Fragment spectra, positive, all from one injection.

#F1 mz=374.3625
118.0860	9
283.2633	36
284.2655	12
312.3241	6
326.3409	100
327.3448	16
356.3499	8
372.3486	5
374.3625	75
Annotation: Tentatively N,N-bis(2-hydroxyethyl)octadecan-1-amine oxide, CCCCCCCCCCCCCCCCCC[N+]([O-])(CCO)CCO or a related isomer (C22H47NO3, [M+H]+). Class: Organonitrogen compounds. RT = 8.2 min.
Candidates for C22H47NO3 [M+H]+, with the chance of each: N,N-bis(2-hydroxyethyl)octadecan-1-amine oxide, CCCCCCCCCCCCCCCCCC[N+]([O-])(CCO)CCO: 61% | other: 39%
Peak formulas, by exact mass: 118.0860 C5H12NO2+ | 312.3241 C20H42NO+ | 326.3409 C21H44NO+ | 356.3499 C22H46NO2+ | 374.3625 C22H48NO3+ (precursor)

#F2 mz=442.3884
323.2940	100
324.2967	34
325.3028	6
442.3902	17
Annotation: Ion formula probably C26H52NO4+. This ion alone may not settle the call. RT = 8.2 min.
Peak formulas, by exact mass: 323.2940 C21H39O2+ | 442.3902 C26H52NO4+ (precursor)

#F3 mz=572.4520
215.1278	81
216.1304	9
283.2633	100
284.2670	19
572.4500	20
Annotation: Ion formula probably C32H62NO7+. RT = 8.2 min.
Candidates for C32H62NO7 [M]+, with the chance of each: CCCCCCCCCCCCCCCC(=O)OCC[N+](C)(CCO)CCOC(=O)CCCCCCCC(=O)O (in silico): 14% | other: 86%
Peak formulas, by exact mass: 215.1278 C11H19O4+ | 572.4500 C32H62NO7+ (precursor)

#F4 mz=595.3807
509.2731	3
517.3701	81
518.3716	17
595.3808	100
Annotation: Ion formula C31H56NaO9+; adduct and structure open. This ion alone may not settle the call. RT = 8.2 min

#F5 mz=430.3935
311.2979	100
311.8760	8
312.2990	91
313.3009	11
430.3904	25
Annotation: Tentatively bis(2-hydroxyethyl)-methyl-(2-octadecanoyloxyethyl)azanium, CCCCCCCCCCCCCCCCCC(=O)OCC[N+](C)(CCO)CCO or a related isomer (C25H52NO4, [M]+). RT = 8.3 min.
Candidates, with the chance of each: bis(2-hydroxyethyl)-methyl-(2-octadecanoyloxyethyl)azanium, CCCCCCCCCCCCCCCCCC(=O)OCC[N+](C)(CCO)CCO as [M]+: 61% | 2-(2-prop-2-enoxyethoxy)ethyl octadecanoate, C=CCOCCOCCOC(=O)CCCCCCCCCCCCCCCCC as [M+NH4]+: 4% | 2-[2-[2-(methylamino)ethoxy]ethoxy]ethyl octadecanoate, CCCCCCCCCCCCCCCCCC(=O)OCCOCCOCCNC as [M+H]+: 3% | other: 32%
Peak formulas, by exact mass: 311.2979 C20H39O2+ | 430.3904 C25H52NO4+ (precursor)

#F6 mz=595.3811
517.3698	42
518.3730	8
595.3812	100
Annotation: Ion formula C31H56NaO9+; adduct and structure open. This ion alone may not settle the call. RT = 8.3 min

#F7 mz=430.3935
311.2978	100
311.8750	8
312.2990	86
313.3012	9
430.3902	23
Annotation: Tentatively bis(2-hydroxyethyl)-methyl-(2-octadecanoyloxyethyl)azanium, CCCCCCCCCCCCCCCCCC(=O)OCC[N+](C)(CCO)CCO or a related isomer (C25H52NO4, [M]+). RT = 8.3 min.
Candidates, with the chance of each: bis(2-hydroxyethyl)-methyl-(2-octadecanoyloxyethyl)azanium, CCCCCCCCCCCCCCCCCC(=O)OCC[N+](C)(CCO)CCO as [M]+: 61% | 2-(2-prop-2-enoxyethoxy)ethyl octadecanoate, C=CCOCCOCCOC(=O)CCCCCCCCCCCCCCCCC as [M+NH4]+: 4% | 2-[2-[2-(methylamino)ethoxy]ethoxy]ethyl octadecanoate, CCCCCCCCCCCCCCCCCC(=O)OCCOCCOCCNC as [M+H]+: 3% | other: 32%
Peak formulas, by exact mass: 311.2978 C20H39O2+ | 430.3902 C25H52NO4+ (precursor)

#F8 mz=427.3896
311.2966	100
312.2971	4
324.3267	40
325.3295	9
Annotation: Tentatively carboxymethyl-dimethyl-[3-(octadecanoylamino)propyl]azanium, CCCCCCCCCCCCCCCCCC(=O)NCCC[N+](C)(C)CC(=O)[O-] or a related isomer (C25H50N2O3, [M+H]+). RT = 8.3 min.
Candidates for C25H50N2O3 [M+H]+, with the chance of each: carboxymethyl-dimethyl-[3-(octadecanoylamino)propyl]azanium, CCCCCCCCCCCCCCCCCC(=O)NCCC[N+](C)(C)CC(=O)[O-]: 53% | other: 47%
Peak formulas, by exact mass: 311.2966 C20H39O2+ | 324.3267 C21H42NO+

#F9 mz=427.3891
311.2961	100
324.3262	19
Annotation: Tentatively carboxymethyl-dimethyl-[3-(octadecanoylamino)propyl]azanium, CCCCCCCCCCCCCCCCCC(=O)NCCC[N+](C)(C)CC(=O)[O-] or a related isomer (C25H50N2O3, [M+H]+). RT = 8.3 min.
Candidates for C25H50N2O3 [M+H]+, with the chance of each: carboxymethyl-dimethyl-[3-(octadecanoylamino)propyl]azanium, CCCCCCCCCCCCCCCCCC(=O)NCCC[N+](C)(C)CC(=O)[O-]: 52% | other: 48%
Peak formulas, by exact mass: 311.2961 C20H39O2+ | 324.3262 C21H42NO+

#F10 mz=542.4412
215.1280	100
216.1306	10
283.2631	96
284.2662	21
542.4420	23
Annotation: Ion formula probably C31H60NO6+. RT = 8.4 min.
Candidates for C31H60NO6 [M]+, with the chance of each: CCCCCCCCCCCCCCCC(=O)OCC[N+](C)(C)CCOC(=O)CCCCCCCC(=O)O (in silico): 15% | other: 85%
Peak formulas, by exact mass: 215.1280 C11H19O4+ | 542.4420 C31H60NO6+ (precursor)

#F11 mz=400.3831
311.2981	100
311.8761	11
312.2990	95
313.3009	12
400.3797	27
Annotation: Ion formula C24H50NO3+; adduct and structure open. Some main peaks are unassigned, so the spectrum may be mixed. RT = 8.4 min

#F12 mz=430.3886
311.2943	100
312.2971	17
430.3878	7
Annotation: Tentatively bis(2-hydroxyethyl)-methyl-(2-octadecanoyloxyethyl)azanium, CCCCCCCCCCCCCCCCCC(=O)OCC[N+](C)(CCO)CCO or a related isomer (C25H52NO4, [M]+). RT = 8.4 min.
Candidates, with the chance of each: bis(2-hydroxyethyl)-methyl-(2-octadecanoyloxyethyl)azanium, CCCCCCCCCCCCCCCCCC(=O)OCC[N+](C)(CCO)CCO as [M]+: 62% | 2-(2-prop-2-enoxyethoxy)ethyl octadecanoate, C=CCOCCOCCOC(=O)CCCCCCCCCCCCCCCCC as [M+NH4]+: 4% | 2-[2-[2-(methylamino)ethoxy]ethoxy]ethyl octadecanoate, CCCCCCCCCCCCCCCCCC(=O)OCCOCCOCCNC as [M+H]+: 3% | other: 31%
Peak formulas, by exact mass: 311.2943 C20H39O2+ | 430.3878 C25H52NO4+ (precursor)

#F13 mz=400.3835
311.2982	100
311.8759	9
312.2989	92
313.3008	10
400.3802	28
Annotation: Ion formula C24H50NO3+; adduct and structure open. RT = 8.5 min

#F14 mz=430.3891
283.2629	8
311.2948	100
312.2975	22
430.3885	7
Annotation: Tentatively bis(2-hydroxyethyl)-methyl-(2-octadecanoyloxyethyl)azanium, CCCCCCCCCCCCCCCCCC(=O)OCC[N+](C)(CCO)CCO or a related isomer (C25H52NO4, [M]+). RT = 8.5 min.
Candidates, with the chance of each: bis(2-hydroxyethyl)-methyl-(2-octadecanoyloxyethyl)azanium, CCCCCCCCCCCCCCCCCC(=O)OCC[N+](C)(CCO)CCO as [M]+: 62% | 2-(2-prop-2-enoxyethoxy)ethyl octadecanoate, C=CCOCCOCCOC(=O)CCCCCCCCCCCCCCCCC as [M+NH4]+: 4% | 2-[2-[2-(methylamino)ethoxy]ethoxy]ethyl octadecanoate, CCCCCCCCCCCCCCCCCC(=O)OCCOCCOCCNC as [M+H]+: 3% | other: 31%
Peak formulas, by exact mass: 311.2948 C20H39O2+ | 430.3885 C25H52NO4+ (precursor)

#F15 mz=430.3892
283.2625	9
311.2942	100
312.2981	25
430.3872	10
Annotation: Tentatively bis(2-hydroxyethyl)-methyl-(2-octadecanoyloxyethyl)azanium, CCCCCCCCCCCCCCCCCC(=O)OCC[N+](C)(CCO)CCO or a related isomer (C25H52NO4, [M]+). RT = 8.5 min.
Candidates, with the chance of each: bis(2-hydroxyethyl)-methyl-(2-octadecanoyloxyethyl)azanium, CCCCCCCCCCCCCCCCCC(=O)OCC[N+](C)(CCO)CCO as [M]+: 61% | 2-(2-prop-2-enoxyethoxy)ethyl octadecanoate, C=CCOCCOCCOC(=O)CCCCCCCCCCCCCCCCC as [M+NH4]+: 4% | 2-[2-[2-(methylamino)ethoxy]ethoxy]ethyl octadecanoate, CCCCCCCCCCCCCCCCCC(=O)OCCOCCOCCNC as [M+H]+: 3% | other: 32%
Peak formulas, by exact mass: 311.2942 C20H39O2+ | 430.3872 C25H52NO4+ (precursor)

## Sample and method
Source given for the study: Homo sapiens
MS platform: maXis
Health: no asthma
Material: child mattress dust
Study: Mattress Dust
